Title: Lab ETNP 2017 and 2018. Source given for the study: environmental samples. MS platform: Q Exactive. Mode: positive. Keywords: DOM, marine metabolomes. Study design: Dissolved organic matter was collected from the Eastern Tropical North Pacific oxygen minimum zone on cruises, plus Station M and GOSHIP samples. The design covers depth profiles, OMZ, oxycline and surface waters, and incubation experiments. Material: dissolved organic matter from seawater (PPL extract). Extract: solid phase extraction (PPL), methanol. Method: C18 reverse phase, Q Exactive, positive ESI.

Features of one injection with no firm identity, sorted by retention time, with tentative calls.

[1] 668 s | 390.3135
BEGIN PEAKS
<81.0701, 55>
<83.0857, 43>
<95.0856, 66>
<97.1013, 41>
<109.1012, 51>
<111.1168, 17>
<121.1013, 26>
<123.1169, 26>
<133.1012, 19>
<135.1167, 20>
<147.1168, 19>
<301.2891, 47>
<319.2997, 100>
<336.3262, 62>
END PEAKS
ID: Low-mass fragments fit 147.1168 C11H15+, 135.1167 C10H15+, 133.1012 C10H13+, 123.1169 C9H15+, 121.1013 C9H13+, 111.1168 C8H15+, 109.1012 C8H13+, 97.1013 C7H13+, 95.0856 C7H11+, 83.0857 C6H11+, 81.0701 C6H9+.

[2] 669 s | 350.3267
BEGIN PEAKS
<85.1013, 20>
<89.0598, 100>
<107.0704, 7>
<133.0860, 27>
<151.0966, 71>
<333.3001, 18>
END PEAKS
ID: [M+NH4]+ of C19H40O4; a weak lead is 2-[2-(2-tridecoxyethoxy)ethoxy]ethanol, CCCCCCCCCCCCCOCCOCCOCCO or something close to it. Class: Organooxygen compounds.
Peak assignments: 333.3001 C19H41O4+ loss of NH3 | 151.0966 C6H15O4+ loss of C13H29N | 107.0704 C4H11O3+ | 85.1013 C6H13+
Structure candidates for C19H40O4 [M+NH4]+, most likely first: 2-[2-(2-tridecoxyethoxy)ethoxy]ethanol, CCCCCCCCCCCCCOCCOCCOCCO (0.56) | 2-[2-[2-(11-methyldodecoxy)ethoxy]ethoxy]ethanol, CC(C)CCCCCCCCCCOCCOCCOCCO (0.07) | something else (0.37)

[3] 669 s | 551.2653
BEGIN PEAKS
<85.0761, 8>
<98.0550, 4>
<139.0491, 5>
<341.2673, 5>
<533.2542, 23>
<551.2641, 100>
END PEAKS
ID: Ion C33H35N4O4+, likely [M+H]+ of C33H34N4O4; structure open. Class: Tetrapyrroles and derivatives. A better scan would help confirm this.
Peak assignments: 551.2641 C33H35N4O4+ (precursor) | 533.2542 C33H33N4O3+ loss of H2O | 85.0761 C4H9N2+

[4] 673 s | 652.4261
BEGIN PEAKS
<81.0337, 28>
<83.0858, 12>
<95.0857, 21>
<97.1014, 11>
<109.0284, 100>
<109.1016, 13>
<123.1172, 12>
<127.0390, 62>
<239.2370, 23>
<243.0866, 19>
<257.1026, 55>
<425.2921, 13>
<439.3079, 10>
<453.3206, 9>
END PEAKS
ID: [M+NH4]+ of C32H58O12; a weak lead is Ustilipid D2, CCCCCCCCCCCCCCCC(=O)OC1C(O)C(COC(C)=O)OC(OCC(O)C(O)CO)C1OC(=O)C(C)C or something close to it. Class: Saccharolipids.
Peak assignments: 257.1026 C12H17O6+ | 243.0866 C11H15O6+ | 239.2370 C16H31O+ | 127.0390 C6H7O3+ | 123.1172 C9H15+ | 109.1016 C8H13+ | 109.0284 C6H5O2+ | 97.1014 C7H13+ | 95.0857 C7H11+ | 83.0858 C6H11+ | 81.0337 C5H5O+

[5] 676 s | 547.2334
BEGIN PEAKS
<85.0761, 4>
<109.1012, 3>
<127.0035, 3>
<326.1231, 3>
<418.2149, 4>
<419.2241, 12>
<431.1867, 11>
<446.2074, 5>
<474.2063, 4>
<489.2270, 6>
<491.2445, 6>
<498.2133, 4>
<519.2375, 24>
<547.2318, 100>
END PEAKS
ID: Low-mass fragments fit 109.1012 C8H13+, 85.0761 C4H9N2+.

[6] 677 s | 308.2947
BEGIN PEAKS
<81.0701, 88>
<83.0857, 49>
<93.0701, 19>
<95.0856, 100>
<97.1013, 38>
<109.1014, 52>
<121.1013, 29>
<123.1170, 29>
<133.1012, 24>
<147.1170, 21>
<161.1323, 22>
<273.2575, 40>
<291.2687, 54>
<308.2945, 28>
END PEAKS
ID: A weak lead: FA 20:2 amide, C20H37NO, [M+H]+.
Peak assignments: 308.2945 C20H38NO+ (precursor) | 291.2687 C20H35O+ loss of NH3 | 273.2575 C20H33+ loss of H2O + NH3 | 161.1323 C12H17+ loss of C8H21NO | 147.1170 C11H15+ loss of C9H23NO | 133.1012 C10H13+ loss of C10H25NO | 123.1170 C9H15+ loss of C11H23NO | 121.1013 C9H13+ loss of C11H25NO | 109.1014 C8H13+ loss of C12H25NO | 97.1013 C7H13+ | 95.0856 C7H11+ | 93.0701 C7H9+ | 83.0857 C6H11+ | 81.0701 C6H9+

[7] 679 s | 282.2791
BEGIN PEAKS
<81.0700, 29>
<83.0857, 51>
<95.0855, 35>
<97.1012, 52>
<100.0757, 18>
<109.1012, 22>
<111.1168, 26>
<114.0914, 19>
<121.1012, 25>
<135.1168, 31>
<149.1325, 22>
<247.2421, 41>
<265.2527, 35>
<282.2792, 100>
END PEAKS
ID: A weak lead: FA 18:1 amide, C18H35NO, [M+H]+.
Peak assignments: 282.2792 C18H36NO+ (precursor) | 265.2527 C18H33O+ loss of NH3 | 247.2421 C18H31+ loss of H2O + NH3 | 149.1325 C11H17+ loss of C7H19NO | 135.1168 C10H15+ loss of C8H21NO | 121.1012 C9H13+ loss of C9H23NO | 114.0914 C6H12NO+ loss of C12H24 | 111.1168 C8H15+ loss of C10H21NO | 109.1012 C8H13+ loss of C10H23NO | 100.0757 C5H10NO+ loss of C13H26 | 97.1012 C7H13+ loss of C11H23NO | 95.0855 C7H11+ loss of C11H25NO | 83.0857 C6H11+ loss of C12H25NO | 81.0700 C6H9+

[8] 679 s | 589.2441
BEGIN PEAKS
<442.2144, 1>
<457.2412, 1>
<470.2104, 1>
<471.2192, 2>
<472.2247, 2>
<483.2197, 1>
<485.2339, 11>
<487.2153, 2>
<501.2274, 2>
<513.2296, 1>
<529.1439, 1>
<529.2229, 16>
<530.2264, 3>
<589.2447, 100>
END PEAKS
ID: Ion formula probably C35H33N4O5+.
Peak assignments: 589.2447 C35H33N4O5+ (precursor) | 529.2229 C33H29N4O3+ loss of C2H4O2 | 513.2296 C33H29N4O2+ loss of C2H4O3 | 487.2153 C33H29NO3+• | 471.2192 C31H27N4O+ loss of C4H6O4
Structure candidates for C35H32N4O5 [M+H]+, most likely first: C=CC1=C(C)c2cc3[nH]c(c(C=CC(=O)O)c3C)c3c4nc(cc5[nH]c(cc1n2)c(C)c5CC)C(C)=C4C(=O)C3C(=O)OC (0.27) | something else (0.73)

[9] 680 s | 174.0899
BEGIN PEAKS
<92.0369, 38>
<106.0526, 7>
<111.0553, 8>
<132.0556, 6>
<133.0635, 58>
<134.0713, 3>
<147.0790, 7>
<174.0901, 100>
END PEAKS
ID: Precursor loses HCN to 147.0790. Low-mass fragments fit 132.0556 C7H6N3+.

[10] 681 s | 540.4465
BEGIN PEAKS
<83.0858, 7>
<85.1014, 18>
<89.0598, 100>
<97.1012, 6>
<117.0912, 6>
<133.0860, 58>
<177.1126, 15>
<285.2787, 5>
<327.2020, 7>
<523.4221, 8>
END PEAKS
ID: [M+NH4]+ of C28H58O8; a weak lead is CCCCCCCCCCCCCCOCCOCCOCCOCCOCCOCCOCCO or something close to it. Class: Organooxygen compounds.
Peak assignments: 523.4221 C28H59O8+ loss of NH3 | 327.2020 C14H31O8+ | 285.2787 C18H37O2+ | 117.0912 C6H13O2+ | 97.1012 C7H13+ | 85.1014 C6H13+ | 83.0858 C6H11+
Structure candidates for C28H58O8 [M+NH4]+, most likely first: CCCCCCCCCCCCCCOCCOCCOCCOCCOCCOCCOCCO (0.52) | something else (0.48)

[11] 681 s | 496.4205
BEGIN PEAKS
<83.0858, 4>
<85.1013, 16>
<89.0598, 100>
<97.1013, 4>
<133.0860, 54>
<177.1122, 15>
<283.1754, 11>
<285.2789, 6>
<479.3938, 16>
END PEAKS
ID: [M+NH4]+ of C26H54O7; a weak lead is 3,6,9,12,15,18-Hexaoxadotriacontan-1-ol, CCCCCCCCCCCCCCOCCOCCOCCOCCOCCOCCO or something close to it. Class: Organooxygen compounds.
Peak assignments: 479.3938 C26H55O7+ loss of NH3 | 283.1754 C12H27O7+ | 97.1013 C7H13+ | 85.1013 C6H13+ | 83.0858 C6H11+
Structure candidates for C26H54O7 [M+NH4]+, most likely first: 3,6,9,12,15,18-Hexaoxadotriacontan-1-ol, CCCCCCCCCCCCCCOCCOCCOCCOCCOCCOCCO (0.59) | something else (0.41)

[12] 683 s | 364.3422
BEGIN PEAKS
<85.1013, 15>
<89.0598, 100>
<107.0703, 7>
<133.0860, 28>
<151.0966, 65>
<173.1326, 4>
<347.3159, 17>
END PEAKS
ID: [M+NH4]+ of C20H42O4; a weak lead is 2-[2-(2-tetradecoxyethoxy)ethoxy]ethanol, CCCCCCCCCCCCCCOCCOCCOCCO or something close to it. Class: Organooxygen compounds.
Peak assignments: 347.3159 C20H43O4+ loss of NH3 | 151.0966 C6H15O4+ | 107.0703 C4H11O3+ | 85.1013 C6H13+
Structure candidates for C20H42O4 [M+NH4]+, most likely first: 2-[2-(2-tetradecoxyethoxy)ethoxy]ethanol, CCCCCCCCCCCCCCOCCOCCOCCO (0.61) | something else (0.39)

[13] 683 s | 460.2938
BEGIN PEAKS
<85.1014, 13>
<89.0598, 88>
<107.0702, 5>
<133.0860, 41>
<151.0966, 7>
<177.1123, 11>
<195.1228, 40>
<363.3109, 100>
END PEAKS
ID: [M+NH4]+ of C20H42O8S; probably CCCCCCCCCCCCOCCOCCOCCOCCOS(=O)(=O)O or a near isomer. Class: Organic sulfuric acids and derivatives.
Peak assignments: 363.3109 C20H43O5+ loss of H3NO3S | 195.1228 C8H19O5+ | 177.1123 C8H17O4+ | 151.0966 C6H15O4+ | 133.0860 C6H13O3+ | 107.0702 C4H11O3+ | 89.0598 C4H9O2+ | 85.1014 C6H13+
Structure candidates for C20H42O8S [M+NH4]+, most likely first: CCCCCCCCCCCCOCCOCCOCCOCCOS(=O)(=O)O (0.75) | something else (0.25)

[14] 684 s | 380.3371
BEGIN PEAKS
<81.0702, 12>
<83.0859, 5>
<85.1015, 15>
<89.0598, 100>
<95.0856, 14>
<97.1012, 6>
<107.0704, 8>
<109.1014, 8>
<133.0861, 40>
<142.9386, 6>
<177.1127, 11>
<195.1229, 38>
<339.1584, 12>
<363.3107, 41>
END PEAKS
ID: [M+NH4]+ of C20H42O5; probably 3,6,9,12-Tetraoxatetracosan-1-ol, CCCCCCCCCCCCOCCOCCOCCOCCO or a near isomer. Class: Organooxygen compounds.
Peak assignments: 363.3107 C20H43O5+ loss of NH3 | 195.1229 C8H19O5+ loss of C12H27N | 109.1014 C8H13+ | 107.0704 C4H11O3+ | 97.1012 C7H13+ | 95.0856 C7H11+ | 85.1015 C6H13+ | 83.0859 C6H11+ | 81.0702 C6H9+
Structure candidates for C20H42O5 [M+NH4]+, most likely first: 3,6,9,12-Tetraoxatetracosan-1-ol, CCCCCCCCCCCCOCCOCCOCCOCCO (0.81) | 2-[2-[2-[2-(3-methylundecoxy)ethoxy]ethoxy]ethoxy]ethanol, CCCCCCCCC(C)CCOCCOCCOCCOCCO (0.06) | something else (0.13)

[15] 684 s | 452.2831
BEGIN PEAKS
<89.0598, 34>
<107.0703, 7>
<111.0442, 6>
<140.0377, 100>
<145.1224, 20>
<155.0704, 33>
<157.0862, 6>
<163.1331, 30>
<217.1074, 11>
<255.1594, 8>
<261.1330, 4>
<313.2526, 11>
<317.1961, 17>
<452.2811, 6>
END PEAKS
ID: Ion C25H42NO4S+, likely [M+H]+ of C25H41NO4S; structure open. A better scan would help confirm this.
Peak assignments: 452.2811 C25H42NO4S+ (precursor) | 313.2526 C22H33O+ loss of C3H9NO3S | 255.1594 C14H23O4+ loss of C11H19NS | 163.1331 C8H19O3+ | 157.0862 C8H13O3+ | 155.0704 C8H11O3+ | 145.1224 C8H17O2+ | 140.0377 C3H10NO3S+ | 111.0442 C6H7O2+ | 107.0703 C4H11O3+
Structure candidates for C25H41NO4S [M+H]+, most likely first: CCC=CCC=CCC=CCC=CCC=CCCCCCC(=O)N(C)CCS(=O)(=O)O (in silico) (0.13) | something else (0.87)
